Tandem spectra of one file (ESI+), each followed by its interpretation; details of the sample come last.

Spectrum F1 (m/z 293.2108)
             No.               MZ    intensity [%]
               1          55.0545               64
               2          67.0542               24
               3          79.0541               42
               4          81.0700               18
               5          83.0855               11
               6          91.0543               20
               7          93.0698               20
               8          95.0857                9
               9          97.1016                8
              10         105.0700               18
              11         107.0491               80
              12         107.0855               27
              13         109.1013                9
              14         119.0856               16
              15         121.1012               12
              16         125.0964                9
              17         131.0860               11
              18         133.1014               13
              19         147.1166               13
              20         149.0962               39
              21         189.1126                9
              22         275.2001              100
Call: Probably FA 18:4;O, C18H28O3, as [M+H]+. Observed at 7.3 min.
Peak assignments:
55.0545: C4H7+
67.0542: C5H7+
79.0541: C6H7+
81.0700: C6H9+
83.0855: C6H11+
91.0543: C7H7+
93.0698: C7H9+
95.0857: C7H11+ loss of C11H18O3
97.1016: C7H13+ loss of C11H16O3
105.0700: C8H9+ loss of C10H20O3
107.0491: C7H7O+ loss of C11H22O2
107.0855: C8H11+ loss of C10H18O3
109.1013: C8H13+ loss of C10H16O3
119.0856: C9H11+ loss of C9H18O3
121.1012: C9H13+ loss of C9H16O3
125.0964: C8H13O+ loss of C10H16O2
131.0860: C10H11+ loss of C8H18O3
133.1014: C10H13+ loss of C8H16O3
147.1166: C11H15+ loss of C7H14O3
149.0962: C10H13O+ loss of C8H16O2
275.2001: C18H27O2+ loss of H2O

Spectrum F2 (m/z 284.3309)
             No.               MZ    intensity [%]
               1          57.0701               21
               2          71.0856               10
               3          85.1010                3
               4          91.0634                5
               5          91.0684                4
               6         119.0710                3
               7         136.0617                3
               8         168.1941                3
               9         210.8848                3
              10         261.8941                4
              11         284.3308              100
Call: The ion is C19H42N+. Class: Organonitrogen compounds. This scan alone may not settle the call. Observed at 7.5 min.
Peak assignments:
57.0701: C4H9+
71.0856: C5H11+
85.1010: C6H13+ loss of C13H29N
284.3308: C19H42N+ (precursor)

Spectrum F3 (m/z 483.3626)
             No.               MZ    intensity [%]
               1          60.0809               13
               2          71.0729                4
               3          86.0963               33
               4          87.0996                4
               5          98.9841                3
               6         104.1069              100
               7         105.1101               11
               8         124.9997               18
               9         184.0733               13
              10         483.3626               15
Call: Probably LPC O-16:0, C24H52NO6P, as [M+H]+. The selected precursor is its M+1 isotope peak. Observed at 7.8 min.

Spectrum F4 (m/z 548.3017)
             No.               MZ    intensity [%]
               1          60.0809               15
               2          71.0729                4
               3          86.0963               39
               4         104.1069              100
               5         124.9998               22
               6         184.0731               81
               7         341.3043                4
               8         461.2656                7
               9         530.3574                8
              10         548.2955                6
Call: By mass alone: 104.1069 C5H14NO+, 86.0963 C5H12N+, 60.0809 C3H10N+. Commonly read as 104.1069 (choline), though other structures fit. Ranked ion formulas (unconfirmed): C28H47NNaO6S+ 0.09. Observed at 7.9 min.

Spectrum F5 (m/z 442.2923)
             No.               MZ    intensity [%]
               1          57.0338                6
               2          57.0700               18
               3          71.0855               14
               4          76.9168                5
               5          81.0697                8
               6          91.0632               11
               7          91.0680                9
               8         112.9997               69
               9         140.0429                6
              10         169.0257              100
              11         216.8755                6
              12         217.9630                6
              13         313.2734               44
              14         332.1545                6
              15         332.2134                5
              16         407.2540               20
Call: Tentatively CCCCCCCCCCCCCCCC(=O)OCC(O)COP(=O)(O)OC or a related isomer (C20H41O7P, [M+NH4]+). Class: Glycerophospholipids. Observed at 8.0 min.
Peak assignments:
57.0338: C3H5O+
57.0700: C4H9+
71.0855: C5H11+
81.0697: C6H9+
112.9997: CH6O4P+
169.0257: C4H10O5P+
313.2734: C19H37O3+ loss of CH8NO4P
407.2540: C20H40O6P+ loss of H2O + NH3
Possible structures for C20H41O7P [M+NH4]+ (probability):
CCCCCCCCCCCCCCCC(=O)OCC(O)COP(=O)(O)OC, p=0.52
CCCCCCCCCCCCCCCC(=O)OC(CO)COP(=O)(O)OC (in silico), p=0.03
none of these, p=0.45

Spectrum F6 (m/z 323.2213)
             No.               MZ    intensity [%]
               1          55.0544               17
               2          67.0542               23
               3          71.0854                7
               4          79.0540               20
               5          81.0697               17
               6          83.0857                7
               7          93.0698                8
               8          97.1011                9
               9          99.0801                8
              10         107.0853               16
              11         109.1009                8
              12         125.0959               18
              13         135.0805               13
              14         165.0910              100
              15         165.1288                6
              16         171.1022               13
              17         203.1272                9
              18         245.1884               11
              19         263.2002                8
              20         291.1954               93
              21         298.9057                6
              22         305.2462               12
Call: A weak lead: FA 18:4;O2 methyl ester, C19H30O4, [M+H]+. Observed at 8.0 min.
Peak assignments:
55.0544: C4H7+
67.0542: C5H7+
71.0854: C5H11+
79.0540: C6H7+
81.0697: C6H9+
83.0857: C6H11+
93.0698: C7H9+
97.1011: C7H13+
99.0801: C6H11O+
107.0853: C8H11+
109.1009: C8H13+
125.0959: C8H13O+ loss of C11H18O3
135.0805: C9H11O+ loss of C10H20O3
165.0910: C10H13O2+ loss of C9H18O2
171.1022: C9H15O3+ loss of C10H16O
203.1272: C10H19O4+ loss of C9H12
263.2002: C17H27O2+ loss of C2H4O2
291.1954: C18H27O3+ loss of CH4O

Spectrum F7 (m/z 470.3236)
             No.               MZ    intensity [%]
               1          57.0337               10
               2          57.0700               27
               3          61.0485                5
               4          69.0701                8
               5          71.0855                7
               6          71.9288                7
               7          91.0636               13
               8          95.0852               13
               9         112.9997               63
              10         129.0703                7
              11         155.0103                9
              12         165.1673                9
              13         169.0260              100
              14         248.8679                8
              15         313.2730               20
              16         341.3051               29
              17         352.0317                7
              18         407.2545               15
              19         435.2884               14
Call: C22H49NO7P+; most likely C22H45O7P as [M+NH4]+. No structure assigned. Class: Glycerophospholipids. Observed at 8.1 min.
Peak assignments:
57.0337: C3H5O+
57.0700: C4H9+
69.0701: C5H9+
71.0855: C5H11+
95.0852: C7H11+
112.9997: CH6O4P+
129.0703: C10H9+
155.0103: C3H8O5P+
169.0260: C4H10O5P+
313.2730: C19H37O3+ loss of C3H12NO4P
341.3051: C21H41O3+ loss of CH8NO4P
407.2545: C20H40O6P+ loss of C2H9NO
Possible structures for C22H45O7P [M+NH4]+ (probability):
CCCCCCCCCCCCCCCC(=O)OCC(O)COP(=O)(OC)OCC (in silico), p=0.15
CCCCCCCCCCCCCCCCCC(=O)OCC(O)COP(=O)(O)OC, p=0.06
none of these, p=0.79

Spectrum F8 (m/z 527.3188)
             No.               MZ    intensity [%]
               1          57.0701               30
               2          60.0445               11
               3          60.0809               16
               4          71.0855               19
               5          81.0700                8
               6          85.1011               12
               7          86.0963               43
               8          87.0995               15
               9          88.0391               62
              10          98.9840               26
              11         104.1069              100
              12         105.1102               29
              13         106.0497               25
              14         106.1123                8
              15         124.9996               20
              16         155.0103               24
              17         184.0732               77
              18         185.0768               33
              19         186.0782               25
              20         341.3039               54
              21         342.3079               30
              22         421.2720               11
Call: A weak lead: LPS 18:0, C24H48NO9P, [M+H]+. The selected precursor is its M+1 isotope peak. Observed at 8.2 min.

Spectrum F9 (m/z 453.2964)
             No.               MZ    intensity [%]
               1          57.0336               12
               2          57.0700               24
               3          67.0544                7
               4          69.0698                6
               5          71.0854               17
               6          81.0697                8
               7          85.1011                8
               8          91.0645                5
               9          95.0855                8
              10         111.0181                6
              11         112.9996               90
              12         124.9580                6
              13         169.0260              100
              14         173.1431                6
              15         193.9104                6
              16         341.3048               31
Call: Tentatively CCCCCCCCCCCCCCCCCC(=O)OCC(O)COP(=O)(O)OC or a related isomer (C22H45O7P, [M+H]+). Class: Glycerophospholipids. Observed at 8.7 min.
Peak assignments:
57.0336: C3H5O+
57.0700: C4H9+
67.0544: C5H7+
69.0698: C5H9+
71.0854: C5H11+
81.0697: C6H9+
85.1011: C6H13+
95.0855: C7H11+
112.9996: CH6O4P+
169.0260: C4H10O5P+
341.3048: C21H41O3+ loss of CH5O4P
Possible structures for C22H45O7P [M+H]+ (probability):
CCCCCCCCCCCCCCCCCC(=O)OCC(O)COP(=O)(O)OC, p=0.65
CCCCCCCCCCCCCCCCCC(=O)OC(CO)COP(=O)(O)OC (in silico), p=0.03
none of these, p=0.32

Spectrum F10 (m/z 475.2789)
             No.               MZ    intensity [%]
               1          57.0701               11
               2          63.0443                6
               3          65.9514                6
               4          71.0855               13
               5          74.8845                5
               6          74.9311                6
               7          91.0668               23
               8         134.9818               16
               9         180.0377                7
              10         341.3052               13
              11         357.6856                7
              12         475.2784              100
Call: Ion formula probably C22H45NaO7P+. Observed at 9.0 min.
Peak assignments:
57.0701: C4H9+
63.0443: C2H7O2+
71.0855: C5H11+
134.9818: CH5NaO4P+
341.3052: C21H41O3+ loss of CH4NaO4P
475.2784: C22H45NaO7P+ (precursor)
Possible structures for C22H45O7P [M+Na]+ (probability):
CCCCCCCCCCCCCCCCCC(=O)OCC(O)COP(=O)(O)OC, p=0.38
none of these, p=0.62

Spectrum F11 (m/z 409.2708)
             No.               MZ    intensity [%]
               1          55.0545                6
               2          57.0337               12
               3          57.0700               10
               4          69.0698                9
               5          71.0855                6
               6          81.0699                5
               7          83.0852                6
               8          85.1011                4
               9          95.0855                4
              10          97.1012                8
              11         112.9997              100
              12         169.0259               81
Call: C20H42O6P+; most likely C20H41O6P as [M+H]+. No structure assigned. Observed at 9.0 min.
Peak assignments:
55.0545: C4H7+
57.0337: C3H5O+
57.0700: C4H9+
69.0698: C5H9+
71.0855: C5H11+
81.0699: C6H9+
83.0852: C6H11+
85.1011: C6H13+
97.1012: C7H13+
112.9997: CH6O4P+
169.0259: C4H10O5P+
Possible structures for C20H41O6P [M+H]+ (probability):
CCCCCCCCCCCCCCCC1OCC(COP(=O)(O)OC)O1 (in silico), p=0.19
none of these, p=0.81

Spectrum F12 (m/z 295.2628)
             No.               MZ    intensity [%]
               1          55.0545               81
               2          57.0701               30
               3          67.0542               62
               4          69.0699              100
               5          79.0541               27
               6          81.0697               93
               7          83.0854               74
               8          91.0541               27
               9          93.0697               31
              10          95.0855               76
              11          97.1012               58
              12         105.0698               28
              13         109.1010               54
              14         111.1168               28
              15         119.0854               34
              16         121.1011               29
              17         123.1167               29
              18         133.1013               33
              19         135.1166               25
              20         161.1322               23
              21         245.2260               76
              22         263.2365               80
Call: A weak lead: FA 18:1;O methyl ester, C19H36O3, [M+H-H2O]+. Observed at 9.4 min.
Peak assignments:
55.0545: C4H7+
57.0701: C4H9+
67.0542: C5H7+
69.0699: C5H9+
79.0541: C6H7+
81.0697: C6H9+
83.0854: C6H11+
91.0541: C7H7+
93.0697: C7H9+
95.0855: C7H11+
97.1012: C7H13+ loss of C12H22O2
105.0698: C8H9+ loss of C11H26O2
109.1010: C8H13+ loss of C11H22O2
111.1168: C8H15+ loss of C11H20O2
119.0854: C9H11+ loss of C10H24O2
121.1011: C9H13+ loss of C10H22O2
123.1167: C9H15+ loss of C10H20O2
133.1013: C10H13+ loss of C9H22O2
135.1166: C10H15+ loss of C9H20O2
161.1322: C12H17+ loss of C7H18O2
245.2260: C18H29+ loss of CH6O2
263.2365: C18H31O+ loss of CH4O

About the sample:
Organism: Mus musculus
Instrument: Q Exactive
Genotype: wild type
Extract: 70% methanol
Material: ileum
Study: BAAT knockout mouse metabolome
Accession: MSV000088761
